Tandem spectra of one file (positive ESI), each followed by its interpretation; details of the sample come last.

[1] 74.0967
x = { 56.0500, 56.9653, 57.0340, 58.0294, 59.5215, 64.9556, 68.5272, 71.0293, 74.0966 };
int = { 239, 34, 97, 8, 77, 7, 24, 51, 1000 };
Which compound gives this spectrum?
Ion formula probably C4H12N+. Elutes at 2.1 min.

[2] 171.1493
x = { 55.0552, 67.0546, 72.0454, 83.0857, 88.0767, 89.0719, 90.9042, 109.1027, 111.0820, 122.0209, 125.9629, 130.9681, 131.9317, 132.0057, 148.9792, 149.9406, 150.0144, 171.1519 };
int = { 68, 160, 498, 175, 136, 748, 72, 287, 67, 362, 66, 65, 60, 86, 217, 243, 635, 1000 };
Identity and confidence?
Low-mass fragments fit 89.0719 C3H9N2O+, 88.0767 C4H10NO+, 83.0857 C6H11+, 72.0454 C3H6NO+, 67.0546 C5H7+, 55.0552 C4H7+. Formula: undetermined. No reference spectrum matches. Elutes at 2.2 min.

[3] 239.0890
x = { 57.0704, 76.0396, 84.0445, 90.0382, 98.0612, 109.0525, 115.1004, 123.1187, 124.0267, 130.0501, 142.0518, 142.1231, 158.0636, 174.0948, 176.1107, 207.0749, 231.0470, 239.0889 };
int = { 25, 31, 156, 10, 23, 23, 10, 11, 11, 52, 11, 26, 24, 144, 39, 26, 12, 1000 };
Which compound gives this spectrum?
Composition C10H16NaO5+; not identified further. Another ion of the same compound would help confirm this. Elutes at 2.4 min.

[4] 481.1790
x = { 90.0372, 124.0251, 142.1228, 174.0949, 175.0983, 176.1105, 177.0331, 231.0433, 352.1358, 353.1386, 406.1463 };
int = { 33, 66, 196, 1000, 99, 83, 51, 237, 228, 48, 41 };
annotation = ["", "", "C8H16NO+", "C8H16NOS+", "", "C8H18NOS+", "", "", "C13H26N3O4S2+ (loss of C5H7NO3)", "", "C16H28N3O5S2+ (loss of C2H5NO2)"]
Annotation?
Ion C18H33N4O7S2+, likely [M+H]+ of C18H32N4O7S2; structure open. (p = 0.88). Elutes at 2.4 min.

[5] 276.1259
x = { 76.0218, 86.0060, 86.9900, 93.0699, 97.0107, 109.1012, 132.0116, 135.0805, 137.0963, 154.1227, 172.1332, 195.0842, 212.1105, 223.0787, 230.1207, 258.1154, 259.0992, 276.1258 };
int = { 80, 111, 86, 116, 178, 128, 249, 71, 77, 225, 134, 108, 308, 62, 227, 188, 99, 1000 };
annotation = ["C2H6NS+", "C3H4NS+ (loss of C9H18O4)", "C3H3OS+ (loss of C9H19NO3)", "C7H9+ (loss of C5H13NO4S)", "C5H5S+ (loss of C7H17NO4)", "C8H13+ (loss of C4H9NO4S)", "C4H6NO2S+ (loss of C8H16O2)", "C9H11O+ (loss of C3H11NO3S)", "C9H13O+ (loss of C3H9NO3S)", "C9H16NO+ (loss of C3H6O3S)", "C9H18NO2+ (loss of C3H4O2S)", "C11H15OS+ (loss of CH7NO3)", "C11H18NOS+ (loss of CH2O2 + H2O)", "C12H15O2S+ (loss of 2 H2O + NH3)", "C11H20NO2S+ (loss of CH2O2)", "C12H20NO3S+ (loss of H2O)", "C12H19O4S+ (loss of NH3)", "precursor"]
Identity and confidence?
[M+H]+ of C12H21NO4S; best candidate, uncertain: 2-(7-carboxyheptyl)-1,3-thiazolidine-4-carboxylic acid, O=C(O)CCCCCCCC1NC(C(=O)O)CS1. Class: Carboxylic acids and derivatives. (p = 0.68). Elutes at 2.4 min.
Candidates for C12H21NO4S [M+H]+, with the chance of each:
2-(7-carboxyheptyl)-1,3-thiazolidine-4-carboxylic acid, O=C(O)CCCCCCCC1NC(C(=O)O)CS1 (0.68)
not listed (0.32)

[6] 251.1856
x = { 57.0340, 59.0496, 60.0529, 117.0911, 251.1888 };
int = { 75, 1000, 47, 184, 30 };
annotation = ["C3H5O+ (loss of C9H22O4)", "C3H7O+ (loss of C9H20O4)", "", "C6H13O2+ (loss of C6H14O3)", ""]
Which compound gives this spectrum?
[M+H]+ of C12H26O5; best candidate, uncertain: Tetrapropylene glycol, CC(O)COC(C)COC(C)COC(C)CO. (p = 0.53). Elutes at 2.4 min.
Candidates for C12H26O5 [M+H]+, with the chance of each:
Tetrapropylene glycol, CC(O)COC(C)COC(C)COC(C)CO (0.53)
CC(O)COCC(C)OC(C)COCC(C)O (0.07)
1-[2-[2-(2-hydroxypropoxy)propoxy]propoxy]propan-2-ol, CC(O)COCC(C)OCC(C)OCC(C)O (0.06)
3-[3-[3-(3-hydroxypropoxy)propoxy]propoxy]propan-1-ol, OCCCOCCCOCCCOCCCO (0.04)
not listed (0.30)

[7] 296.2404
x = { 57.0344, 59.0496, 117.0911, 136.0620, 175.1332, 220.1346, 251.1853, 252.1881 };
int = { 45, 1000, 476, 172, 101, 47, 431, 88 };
annotation = ["C3H5O+", "C3H7O+", "C6H13O2+ (loss of C8H21NO3)", "", "", "", "C12H27O5+ (loss of C2H7N)", ""]
Identity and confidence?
Ion formula probably C14H34NO5+. (p = 0.71). Elutes at 2.4 min.
Candidates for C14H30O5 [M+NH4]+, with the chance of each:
CCOCC(C)OCC(C)OCC(C)OCC(C)O (0.27)
2-[2-[2-(2-ethoxypropoxy)propoxy]propoxy]propan-1-ol, CCOC(C)COC(C)COC(C)COC(C)CO (0.08)
CCOCCCOCCCOCCCOCCCO (in silico) (0.03)
not listed (0.62)

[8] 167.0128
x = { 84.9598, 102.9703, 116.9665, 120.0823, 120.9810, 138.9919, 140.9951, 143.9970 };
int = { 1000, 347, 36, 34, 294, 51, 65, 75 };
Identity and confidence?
Likely inorganic or metal-containing ion. (p = 0.80). Elutes at 2.4 min.

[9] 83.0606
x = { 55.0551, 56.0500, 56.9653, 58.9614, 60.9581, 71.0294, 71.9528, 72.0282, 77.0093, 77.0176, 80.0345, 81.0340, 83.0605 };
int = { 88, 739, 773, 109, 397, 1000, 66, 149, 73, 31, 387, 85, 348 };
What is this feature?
Ion formula probably C4H7N2+. The call may need more than this one scan. Some main peaks are unassigned, so the spectrum may be mixed. Elutes at 2.5 min.

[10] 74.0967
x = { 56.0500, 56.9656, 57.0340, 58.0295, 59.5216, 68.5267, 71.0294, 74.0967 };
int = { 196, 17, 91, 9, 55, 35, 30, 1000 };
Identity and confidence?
Ion formula probably C4H12N+. A better scan would help confirm this. Elutes at 2.5 min.

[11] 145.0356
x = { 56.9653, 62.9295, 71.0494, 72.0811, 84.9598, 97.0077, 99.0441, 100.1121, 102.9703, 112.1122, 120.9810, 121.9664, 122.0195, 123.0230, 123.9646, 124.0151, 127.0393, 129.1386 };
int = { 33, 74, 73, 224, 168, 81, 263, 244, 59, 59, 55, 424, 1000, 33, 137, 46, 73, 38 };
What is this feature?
Formula: undetermined. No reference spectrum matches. Elutes at 2.5 min.

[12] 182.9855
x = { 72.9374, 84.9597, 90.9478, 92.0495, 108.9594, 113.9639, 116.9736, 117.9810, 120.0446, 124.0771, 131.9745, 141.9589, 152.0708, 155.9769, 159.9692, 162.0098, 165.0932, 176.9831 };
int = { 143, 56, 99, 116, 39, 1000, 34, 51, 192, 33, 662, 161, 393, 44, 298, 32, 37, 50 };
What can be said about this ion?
Likely inorganic or metal-containing ion. (p = 0.80). Elutes at 2.5 min.

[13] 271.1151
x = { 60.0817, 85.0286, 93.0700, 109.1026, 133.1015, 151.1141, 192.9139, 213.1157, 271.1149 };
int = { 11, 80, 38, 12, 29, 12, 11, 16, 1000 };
annotation = ["", "C4H5O2+ (loss of C7H15NaO4)", "C7H9+ (loss of C4H11NaO6)", "", "C10H13+ (loss of CH7NaO6)", "", "", "", "precursor"]
Which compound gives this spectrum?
Ion C11H20NaO6+, likely [M+Na]+ of C11H20O6; structure open. Another ion of the same compound would help confirm this. (p = 0.90). Elutes at 2.6 min.

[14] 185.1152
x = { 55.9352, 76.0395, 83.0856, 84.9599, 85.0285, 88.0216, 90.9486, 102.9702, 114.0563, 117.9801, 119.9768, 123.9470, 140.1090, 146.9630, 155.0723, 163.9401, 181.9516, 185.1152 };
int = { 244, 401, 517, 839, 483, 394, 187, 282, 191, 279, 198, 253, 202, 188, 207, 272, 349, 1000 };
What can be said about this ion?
Formula: undetermined. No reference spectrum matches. Elutes at 2.6 min.

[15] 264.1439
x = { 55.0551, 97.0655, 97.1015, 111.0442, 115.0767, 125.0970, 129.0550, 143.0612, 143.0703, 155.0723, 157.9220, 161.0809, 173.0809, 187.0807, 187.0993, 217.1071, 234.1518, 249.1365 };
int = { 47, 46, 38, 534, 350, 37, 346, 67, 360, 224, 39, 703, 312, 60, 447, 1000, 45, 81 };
annotation = ["C4H7+", "C6H9O+ (loss of C5H13NO5)", "", "C6H7O2+ (loss of C5H15NO4)", "", "", "C6H9O3+ (loss of C5H13NO3)", "", "C7H11O3+ (loss of C4H11NO3)", "", "", "C7H13O4+ (loss of C4H9NO2)", "C8H13O4+ (loss of C3H9NO2)", "", "", "C10H17O5+ (loss of CH5NO)", "", ""]
What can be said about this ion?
Ion formula probably C11H22NO6+. (p = 0.87). Elutes at 2.6 min.

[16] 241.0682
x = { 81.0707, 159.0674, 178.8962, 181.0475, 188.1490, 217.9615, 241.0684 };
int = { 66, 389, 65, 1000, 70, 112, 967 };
annotation = ["C6H9+ (loss of C3H5NaO6)", "", "", "C7H10NaO4+ (loss of C2H4O2)", "", "", "precursor"]
Best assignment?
[M+Na]+ of C9H14O6, probably triacetin, CC(=O)OCC(COC(C)=O)OC(C)=O. A better scan would help confirm this. (p = 0.84). Elutes at 2.6 min.
Candidates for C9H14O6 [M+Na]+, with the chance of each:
triacetin, CC(=O)OCC(COC(C)=O)OC(C)=O (0.84)
not listed (0.16)

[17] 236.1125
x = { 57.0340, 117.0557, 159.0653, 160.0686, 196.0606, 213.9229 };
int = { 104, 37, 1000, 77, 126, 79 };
annotation = ["C3H5O+ (loss of C6H13NO5)", "", "C7H11O4+ (loss of C2H7NO2)", "", "", ""]
Identity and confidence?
[M+NH4]+ of C9H14O6, probably triacetin, CC(=O)OCC(COC(C)=O)OC(C)=O. (p = 0.74). Elutes at 2.6 min.
Candidates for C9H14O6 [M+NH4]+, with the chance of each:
triacetin, CC(=O)OCC(COC(C)=O)OC(C)=O (0.74)
1,1-diacetyloxypropan-2-yl acetate, CC(=O)OC(C)C(OC(C)=O)OC(C)=O (0.09)
2,2-diacetyloxypropyl acetate, CC(=O)OCC(C)(OC(C)=O)OC(C)=O (0.04)
not listed (0.13)

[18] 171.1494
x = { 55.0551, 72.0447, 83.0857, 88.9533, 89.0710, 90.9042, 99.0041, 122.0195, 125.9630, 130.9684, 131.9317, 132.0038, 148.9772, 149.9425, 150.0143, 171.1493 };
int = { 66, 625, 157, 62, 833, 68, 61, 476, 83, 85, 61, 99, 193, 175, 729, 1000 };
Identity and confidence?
Composition C9H19N2O+; not identified further. A better scan would help confirm this. Elutes at 2.7 min.

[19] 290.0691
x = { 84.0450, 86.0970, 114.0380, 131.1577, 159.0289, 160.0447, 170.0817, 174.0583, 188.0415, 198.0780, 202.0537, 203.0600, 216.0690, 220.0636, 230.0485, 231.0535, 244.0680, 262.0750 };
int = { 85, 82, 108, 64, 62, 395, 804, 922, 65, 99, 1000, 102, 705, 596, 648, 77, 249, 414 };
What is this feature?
Mass differences fit CO to 262.0750, C2H4O2 to 230.0485, C2H2O3 to 216.0690, C6H8O6 to 114.0380. Low-mass fragments fit 86.0970 C5H12N+, 84.0450 C4H6NO+. Candidate ion formulas, none certain: C11H16NO6S+ 0.44. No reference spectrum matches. Elutes at 2.7 min.

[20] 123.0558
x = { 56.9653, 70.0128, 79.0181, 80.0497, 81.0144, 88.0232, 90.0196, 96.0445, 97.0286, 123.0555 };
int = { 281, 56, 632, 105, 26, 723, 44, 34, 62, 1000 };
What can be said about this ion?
Ion C6H7N2O+, likely [M+H]+ of C6H6N2O; structure open. Elutes at 2.7 min.

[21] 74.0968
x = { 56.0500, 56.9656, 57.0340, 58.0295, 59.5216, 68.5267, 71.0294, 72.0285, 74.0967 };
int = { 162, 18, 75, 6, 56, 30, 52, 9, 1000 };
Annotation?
Ion formula probably C4H12N+. A better scan would help confirm this. Elutes at 2.7 min.

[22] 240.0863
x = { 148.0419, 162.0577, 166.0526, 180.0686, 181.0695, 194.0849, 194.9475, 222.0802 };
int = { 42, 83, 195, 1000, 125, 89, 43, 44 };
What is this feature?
Composition C11H14NO5+; not identified further. A better scan would help confirm this. Some main peaks are unassigned, so the spectrum may be mixed. Elutes at 2.7 min.

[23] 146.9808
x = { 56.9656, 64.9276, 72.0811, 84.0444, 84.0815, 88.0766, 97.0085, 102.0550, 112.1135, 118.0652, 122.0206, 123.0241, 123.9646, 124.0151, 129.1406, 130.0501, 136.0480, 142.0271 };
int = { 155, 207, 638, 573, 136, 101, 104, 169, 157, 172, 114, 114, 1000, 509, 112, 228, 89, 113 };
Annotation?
Formula: undetermined. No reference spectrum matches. Elutes at 2.7 min.

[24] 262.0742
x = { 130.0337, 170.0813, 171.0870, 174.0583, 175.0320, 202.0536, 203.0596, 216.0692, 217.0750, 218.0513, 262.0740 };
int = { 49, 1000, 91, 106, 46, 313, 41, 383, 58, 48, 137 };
annotation = ["", "C8H12NO3+ (loss of C2H4O2S)", "", "C7H12NO2S+ (loss of C3H4O3)", "", "C8H12NO3S+ (loss of C2H4O2)", "", "C9H14NO3S+ (loss of CH2O2)", "", "", "precursor"]
Best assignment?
Ion formula probably C10H16NO5S+. (p = 0.75). Elutes at 2.7 min.

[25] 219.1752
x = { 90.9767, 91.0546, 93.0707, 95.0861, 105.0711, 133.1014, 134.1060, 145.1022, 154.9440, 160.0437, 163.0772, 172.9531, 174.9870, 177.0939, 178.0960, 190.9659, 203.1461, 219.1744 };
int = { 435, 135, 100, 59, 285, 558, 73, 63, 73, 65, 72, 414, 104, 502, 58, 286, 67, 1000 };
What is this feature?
Low-mass fragments fit 145.1022 C11H13+, 133.1014 C10H13+, 95.0861 C7H11+, 93.0707 C7H9+, 91.0546 C7H7+. Commonly read as 91.0546 (benzyl or tropylium), though other structures fit. Formula: undetermined. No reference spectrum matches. Elutes at 2.7 min.

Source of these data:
Sample origin: Mus musculus
Acquired on: Q-Exactive
Study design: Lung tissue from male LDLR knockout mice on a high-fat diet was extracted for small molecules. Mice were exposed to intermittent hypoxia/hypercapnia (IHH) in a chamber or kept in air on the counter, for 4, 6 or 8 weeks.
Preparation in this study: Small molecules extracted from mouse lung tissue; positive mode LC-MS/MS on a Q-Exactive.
This injection: material: lung tissue; method: positive mode LC-MS/MS, Q-Exactive; medium: high-fat diet; genotype: LDLR knockout
Title: Mouse Lung Tissue Extract
Repository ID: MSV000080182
